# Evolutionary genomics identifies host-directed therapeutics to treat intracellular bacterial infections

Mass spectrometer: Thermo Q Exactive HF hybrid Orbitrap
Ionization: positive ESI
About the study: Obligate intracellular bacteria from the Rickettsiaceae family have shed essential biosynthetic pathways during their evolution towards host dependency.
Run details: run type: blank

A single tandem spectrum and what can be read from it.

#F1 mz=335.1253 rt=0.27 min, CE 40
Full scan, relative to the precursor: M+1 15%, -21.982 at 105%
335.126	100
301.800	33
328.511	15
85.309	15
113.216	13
Ion formula C19H20NaO4+; adduct and structure open. This ion alone may not settle the call.
